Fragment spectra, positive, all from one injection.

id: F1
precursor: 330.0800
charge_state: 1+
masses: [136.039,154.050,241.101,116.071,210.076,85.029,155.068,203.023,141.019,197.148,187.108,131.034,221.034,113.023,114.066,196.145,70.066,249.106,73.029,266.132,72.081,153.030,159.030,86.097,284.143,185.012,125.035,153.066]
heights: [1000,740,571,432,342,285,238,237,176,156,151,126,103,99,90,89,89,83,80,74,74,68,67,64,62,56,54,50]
label: ["C7H6NO2+","C7H8NO3+",null,"C5H10NO2+","C10H12NO4+","C4H5O2+",null,null,"C6H5O4+",null,null,"C5H7O4+",null,"C5H5O3+",null,null,"C4H8N+",null,"C3H5O2+",null,"C4H10N+",null,"C6H7O5+","C5H12N+",null,null,null,null]
ID: C13H16NO9+; most likely C13H15NO9 as [M+H]+. No structure assigned. Class: Organooxygen compounds. This scan alone may not settle the call. tR 53 s.

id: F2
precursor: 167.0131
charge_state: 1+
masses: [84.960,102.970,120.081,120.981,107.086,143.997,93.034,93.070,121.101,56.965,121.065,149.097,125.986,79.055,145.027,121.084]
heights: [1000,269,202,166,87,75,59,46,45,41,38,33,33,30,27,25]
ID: Reads as inorganic or metal-containing ion. tR 56 s.

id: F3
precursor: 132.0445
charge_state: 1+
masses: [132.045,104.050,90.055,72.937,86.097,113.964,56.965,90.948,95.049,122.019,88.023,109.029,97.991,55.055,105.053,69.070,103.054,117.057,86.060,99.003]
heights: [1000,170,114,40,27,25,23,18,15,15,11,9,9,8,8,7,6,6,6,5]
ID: The ion is C8H6NO+. Another ion of the same compound would help confirm this. tR 57 s.

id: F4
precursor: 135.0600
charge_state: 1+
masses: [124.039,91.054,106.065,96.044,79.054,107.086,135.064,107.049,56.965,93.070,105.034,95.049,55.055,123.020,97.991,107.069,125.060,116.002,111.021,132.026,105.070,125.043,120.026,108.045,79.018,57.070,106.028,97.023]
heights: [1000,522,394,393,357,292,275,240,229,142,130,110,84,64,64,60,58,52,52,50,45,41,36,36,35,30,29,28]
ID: Fragments with one fitting formula: 55.055 C4H7+. tR 57 s.

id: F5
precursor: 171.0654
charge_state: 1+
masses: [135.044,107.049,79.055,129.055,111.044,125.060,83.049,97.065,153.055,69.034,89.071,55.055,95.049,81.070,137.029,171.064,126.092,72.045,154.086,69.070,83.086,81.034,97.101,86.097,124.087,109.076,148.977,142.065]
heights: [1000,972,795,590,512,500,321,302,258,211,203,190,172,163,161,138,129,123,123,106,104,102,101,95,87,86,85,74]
label: ["C8H7O2+","C7H7O+","C6H7+","C6H9O3+","C6H7O2+","C7H9O2+","C5H7O+","C6H9O+","C8H9O3+","C4H5O+",null,"C4H7+","C6H7O+","C6H9+",null,"C8H11O4+ (precursor)",null,null,null,"C5H9+","C6H11+","C5H5O+",null,null,null,null,null,null]
ID: Tentatively 3,4-dihydroxyphenylglycol, OCC(O)c1ccc(O)c(O)c1 (C8H10O4, [M+H]+). tR 60 s.
Possible structures for C8H10O4 [M+H]+ (probability): 3,4-dihydroxyphenylglycol, OCC(O)c1ccc(O)c(O)c1: 62% | 1,6-Dihydroxy-4-methylcyclohexa-2,4-diene-1-carboxylic acid, CC1=CC(O)C(O)(C(=O)O)C=C1: 8% | 1,6-dihydroxy-2-methylcyclohexa-2,4-dienecarboxylic acid, CC1=CC=CC(O)C1(O)C(=O)O: 4% | not listed: 26%

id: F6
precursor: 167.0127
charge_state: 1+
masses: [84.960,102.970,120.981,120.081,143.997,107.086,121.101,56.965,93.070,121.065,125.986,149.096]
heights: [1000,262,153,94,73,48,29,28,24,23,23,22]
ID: Reads as inorganic or metal-containing ion. tR 67 s.

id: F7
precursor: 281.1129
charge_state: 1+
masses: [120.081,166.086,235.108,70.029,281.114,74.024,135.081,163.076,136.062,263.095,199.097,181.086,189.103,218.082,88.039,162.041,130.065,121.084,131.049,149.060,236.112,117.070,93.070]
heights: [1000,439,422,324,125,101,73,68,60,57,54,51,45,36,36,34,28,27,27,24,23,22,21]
label: ["C8H10N+","C9H12NO2+","C12H15N2O3+","C3H4NO+","C13H17N2O5+ (precursor)","C2H4NO2+","C9H11O+","C10H11O2+",null,null,"C10H15O4+","C10H13O3+","C11H13N2O+",null,null,null,null,null,null,null,null,null,null]
ID: Tentatively beta-aspartyl-phenylalanine, NC(CC(=O)NC(Cc1ccccc1)C(=O)O)C(=O)O (C13H16N2O5, [M+H]+). tR 68 s.
Possible structures for C13H16N2O5 [M+H]+ (probability): beta-aspartyl-phenylalanine, NC(CC(=O)NC(Cc1ccccc1)C(=O)O)C(=O)O: 61% | Asp-Phe, NC(CC(=O)O)C(=O)NC(Cc1ccccc1)C(=O)O: 5% | not listed: 34%

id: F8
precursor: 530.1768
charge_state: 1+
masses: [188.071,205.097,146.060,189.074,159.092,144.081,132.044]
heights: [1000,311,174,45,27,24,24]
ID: Ranked ion formulas (unconfirmed): C25H28N3O10+ (score 0.08, explains 96%). tR 69 s.

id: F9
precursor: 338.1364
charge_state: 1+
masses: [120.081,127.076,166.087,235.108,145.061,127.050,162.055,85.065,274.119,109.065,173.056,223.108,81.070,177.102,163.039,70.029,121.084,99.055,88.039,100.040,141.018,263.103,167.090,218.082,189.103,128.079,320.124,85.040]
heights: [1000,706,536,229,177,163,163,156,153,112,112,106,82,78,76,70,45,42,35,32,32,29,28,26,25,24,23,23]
label: ["C8H10N+","C7H11O2+","C9H12NO2+","C12H15N2O3+","C5H9N2O3+","C5H7N2O2+","C9H8NO2+","C5H9O+","C14H16N3O3+","C7H9O+","C6H9N2O4+","C11H15N2O3+","C6H9+","C10H13N2O+","C9H7O3+","C3H4NO+",null,"C4H7N2O+",null,null,null,null,null,null,null,null,null,null]
ID: Tentative composition C15H20N3O6+. This scan alone may not settle the call. tR 71 s.

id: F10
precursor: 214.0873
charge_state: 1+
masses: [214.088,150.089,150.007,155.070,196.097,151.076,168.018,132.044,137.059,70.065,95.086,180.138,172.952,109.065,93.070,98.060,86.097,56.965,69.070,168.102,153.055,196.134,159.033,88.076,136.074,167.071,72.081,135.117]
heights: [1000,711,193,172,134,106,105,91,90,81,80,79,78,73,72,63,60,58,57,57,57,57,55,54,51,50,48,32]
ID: Tentative composition C8H17NNaO2S+. Another ion of the same compound would help confirm this. tR 71 s.

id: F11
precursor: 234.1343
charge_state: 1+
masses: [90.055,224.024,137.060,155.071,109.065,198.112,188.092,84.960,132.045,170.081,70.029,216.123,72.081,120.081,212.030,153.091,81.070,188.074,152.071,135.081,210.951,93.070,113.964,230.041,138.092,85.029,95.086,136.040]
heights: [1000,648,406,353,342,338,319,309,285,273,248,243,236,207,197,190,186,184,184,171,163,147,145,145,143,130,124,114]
label: ["C3H8NO2+",null,"C8H9O2+","C8H11O3+","C7H9O+","C10H16NO3+","C8H14NO4+",null,"C8H6NO+","C8H12NO3+","C3H4NO+","C10H18NO4+","C4H10N+","C8H10N+",null,"C9H13O2+","C6H9+",null,"C8H10NO2+","C9H11O+",null,"C7H9+",null,null,"C8H12NO+","C4H5O2+","C7H11+","C7H6NO2+"]
ID: Tentative composition C10H20NO5+. tR 73 s.
Possible structures for C10H19NO5 [M+H]+ (probability): CC(O)C(C)(C)C(O)C(=O)NCCC(=O)O: 20% | not listed: 80%

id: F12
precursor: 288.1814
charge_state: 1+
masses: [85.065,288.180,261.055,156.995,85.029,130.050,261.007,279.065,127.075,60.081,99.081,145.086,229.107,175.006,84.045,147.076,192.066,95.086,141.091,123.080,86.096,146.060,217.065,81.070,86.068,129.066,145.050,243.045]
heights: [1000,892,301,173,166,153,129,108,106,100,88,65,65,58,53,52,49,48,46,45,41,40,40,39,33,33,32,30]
label: ["C5H9O+","C14H26NO5+ (precursor)",null,null,"C4H5O2+","C5H8NO3+",null,null,"C7H11O2+","C3H10N+","C6H11O+","C7H13O3+","C11H17O5+",null,"C4H6NO+",null,null,"C7H11+","C8H13O2+","C8H11O+","C5H12N+","C9H8NO+",null,null,null,null,null,null]
ID: C14H26NO5+; most likely C14H25NO5 as [M+H]+. No structure assigned. tR 74 s.
Possible structures for C14H25NO5 [M+H]+ (probability): C[N+](C)(C)CC(CC(=O)[O-])OC(=O)CC1CCCCO1 (in silico): 9% | not listed: 91%

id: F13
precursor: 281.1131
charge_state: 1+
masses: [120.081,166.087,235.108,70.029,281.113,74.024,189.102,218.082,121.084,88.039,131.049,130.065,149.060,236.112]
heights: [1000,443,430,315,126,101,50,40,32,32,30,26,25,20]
label: ["C8H10N+","C9H12NO2+","C12H15N2O3+","C3H4NO+","C13H17N2O5+ (precursor)","C2H4NO2+","C11H13N2O+","C12H12NO3+",null,null,null,null,null,null]
ID: Tentatively beta-aspartyl-phenylalanine, NC(CC(=O)NC(Cc1ccccc1)C(=O)O)C(=O)O (C13H16N2O5, [M+H]+). tR 78 s.
Possible structures for C13H16N2O5 [M+H]+ (probability): beta-aspartyl-phenylalanine, NC(CC(=O)NC(Cc1ccccc1)C(=O)O)C(=O)O: 62% | Asp-Phe, NC(CC(=O)O)C(=O)NC(Cc1ccccc1)C(=O)O: 5% | not listed: 33%

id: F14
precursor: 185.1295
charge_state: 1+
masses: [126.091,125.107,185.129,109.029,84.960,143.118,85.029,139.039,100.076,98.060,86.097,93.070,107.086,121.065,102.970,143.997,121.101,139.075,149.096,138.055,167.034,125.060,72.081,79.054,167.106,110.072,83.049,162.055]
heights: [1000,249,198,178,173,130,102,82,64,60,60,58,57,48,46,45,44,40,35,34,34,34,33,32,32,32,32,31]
label: ["C7H12NO+","C7H13N2+","C9H17N2O2+ (precursor)",null,null,"C7H15N2O+","C4H5O2+",null,"C5H10NO+","C5H8NO+","C5H12N+","C7H9+","C8H11+","C8H9O+",null,null,null,"C8H11O2+",null,null,null,null,null,null,null,null,null,null]
ID: Tentatively N-[3-(2-oxopyrrolidin-1-yl)propyl]acetamide, CC(=O)NCCCN1CCCC1=O (C9H16N2O2, [M+H]+). tR 87 s.
Possible structures for C9H16N2O2 [M+H]+ (probability): N-[3-(2-oxopyrrolidin-1-yl)propyl]acetamide, CC(=O)NCCCN1CCCC1=O: 51% | not listed: 49%

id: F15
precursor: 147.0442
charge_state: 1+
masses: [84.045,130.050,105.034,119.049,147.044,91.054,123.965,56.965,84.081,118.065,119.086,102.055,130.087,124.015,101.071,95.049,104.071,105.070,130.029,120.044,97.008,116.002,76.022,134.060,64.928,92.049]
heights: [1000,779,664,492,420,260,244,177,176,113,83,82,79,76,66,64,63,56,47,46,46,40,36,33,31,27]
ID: Mass differences fit CO to 119.049, C2H2O to 105.034. Fragments with one fitting formula: 91.054 C7H7+, 84.081 C5H10N+, 84.045 C4H6NO+. tR 95 s.

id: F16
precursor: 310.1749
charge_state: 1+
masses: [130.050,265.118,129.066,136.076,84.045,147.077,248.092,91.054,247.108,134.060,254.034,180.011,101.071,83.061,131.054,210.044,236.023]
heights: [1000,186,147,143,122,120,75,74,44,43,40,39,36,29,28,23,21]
label: ["C5H8NO3+","C13H17N2O4+","C5H9N2O2+","C8H10NO+","C4H6NO+","C5H11N2O3+",null,"C7H7+","C13H15N2O3+","C8H8NO+",null,null,null,null,null,null,null]
ID: Tentative composition C15H24N3O4+. Class: Carboxylic acids and derivatives. tR 97 s.

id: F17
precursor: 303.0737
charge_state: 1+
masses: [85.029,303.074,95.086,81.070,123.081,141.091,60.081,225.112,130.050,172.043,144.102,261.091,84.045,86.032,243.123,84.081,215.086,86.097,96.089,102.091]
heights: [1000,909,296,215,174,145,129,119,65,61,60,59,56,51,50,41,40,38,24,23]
label: ["C4H5O2+","C13H16KN2O4+ (precursor)","C7H11+","C6H9+","C8H11O+","C8H13O2+","C3H10N+",null,"C5H8NO3+ from *C(CCC(N)=O)C(=O)O",null,"C7H14NO2+",null,"C4H6NO+",null,null,"C5H10N+",null,null,null,null]
ID: Likely Phenylacetylglutamine, NC(=O)CCC(NC(=O)Cc1ccccc1)C(=O)O (C13H16N2O4, [M+K]+). Another ion of the same compound would help confirm this. tR 97 s.

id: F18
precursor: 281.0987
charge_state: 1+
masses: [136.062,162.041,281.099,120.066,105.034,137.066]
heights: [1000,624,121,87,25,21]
label: ["C5H6N5+","C6H4N5O+","C10H13N6O4+ (precursor)","C4H10NO3+",null,null]
ID: Tentatively 3-hydroxy-2-(7H-purin-6-ylcarbamoylamino)butanoic acid, CC(O)C(NC(=O)Nc1ncnc2nc[nH]c12)C(=O)O (C10H12N6O4, [M+H]+). tR 101 s.
Possible structures for C10H12N6O4 [M+H]+ (probability): 3-hydroxy-2-(7H-purin-6-ylcarbamoylamino)butanoic acid, CC(O)C(NC(=O)Nc1ncnc2nc[nH]c12)C(=O)O: 66% | not listed: 34%

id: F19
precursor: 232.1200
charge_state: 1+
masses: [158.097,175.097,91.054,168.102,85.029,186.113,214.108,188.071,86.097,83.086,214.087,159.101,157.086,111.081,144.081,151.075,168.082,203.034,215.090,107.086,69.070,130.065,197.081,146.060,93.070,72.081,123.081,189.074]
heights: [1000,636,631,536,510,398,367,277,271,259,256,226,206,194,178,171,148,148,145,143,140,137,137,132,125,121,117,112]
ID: Fragments with one fitting formula: 158.097 C11H12N+, 123.081 C8H11O+, 111.081 C7H11O+, 107.086 C8H11+, 93.070 C7H9+, 86.097 C5H12N+, 85.029 C4H5O2+, 83.086 C6H11+, 72.081 C4H10N+, 69.070 C5H9+. tR 109 s.

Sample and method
Species: Homo sapiens
Instrument: Q Exactive
Preparation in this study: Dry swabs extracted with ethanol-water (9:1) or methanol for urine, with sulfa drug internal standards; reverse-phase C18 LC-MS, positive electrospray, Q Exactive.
Clinical group: healthy
Method: C18 positive ESI, Q Exactive
Extract: methanol
Material: urine
Title: Amerindians UrbanizationGradient
